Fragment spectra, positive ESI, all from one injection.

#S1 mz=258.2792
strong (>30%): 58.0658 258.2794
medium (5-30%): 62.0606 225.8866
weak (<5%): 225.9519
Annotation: Ion C16H36NO+, likely [M+H]+ of C16H35NO; structure open. tR 9.1 min.
Peak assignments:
- m/z 58.0658 C3H8N+
- m/z 62.0606 C2H8NO+
- m/z 258.2794 precursor

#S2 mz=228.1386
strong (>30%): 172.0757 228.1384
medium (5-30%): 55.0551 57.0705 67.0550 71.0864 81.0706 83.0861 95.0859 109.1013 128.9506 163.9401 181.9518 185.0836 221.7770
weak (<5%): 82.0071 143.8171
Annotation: Ion C15H18NO+, likely [M+H]+ of C15H17NO; structure open. tR 9.4 min.
Structure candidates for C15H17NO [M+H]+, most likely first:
- 2-(4-tert-butylphenyl)pyridin-3-ol, CC(C)(C)c1ccc(-c2ncccc2O)cc1 14%
- other 86%
Peak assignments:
- m/z 55.0551 C4H7+
- m/z 57.0705 C4H9+
- m/z 67.0550 C5H7+
- m/z 71.0864 C5H11+
- m/z 81.0706 C6H9+
- m/z 83.0861 C6H11+
- m/z 95.0859 C7H11+
- m/z 109.1013 C8H13+
- m/z 172.0757 C11H10NO+ loss of C4H8
- m/z 185.0836 C12H11NO+•
- m/z 228.1384 precursor

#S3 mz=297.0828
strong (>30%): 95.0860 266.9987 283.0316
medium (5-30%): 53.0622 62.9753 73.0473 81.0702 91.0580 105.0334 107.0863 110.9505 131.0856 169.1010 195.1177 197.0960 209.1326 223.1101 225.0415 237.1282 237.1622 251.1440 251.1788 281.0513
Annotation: Low-mass fragments fit 131.0856 C10H11+, 95.0860 C7H11+, 81.0702 C6H9+. tR 9.5 min.

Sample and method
Source given for the study: environmental samples
MS platform: Q Exactive HF
Preparation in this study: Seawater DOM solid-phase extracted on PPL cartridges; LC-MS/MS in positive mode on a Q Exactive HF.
Setting: ocean cast 12
Method: LC-MS/MS positive mode, Q Exactive HF
Extract: PPL solid-phase extraction
Material: seawater dissolved organic matter
Project: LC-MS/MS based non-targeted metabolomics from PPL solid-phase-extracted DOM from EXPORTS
Tags: DOM, LC-MS/MS
MassIVE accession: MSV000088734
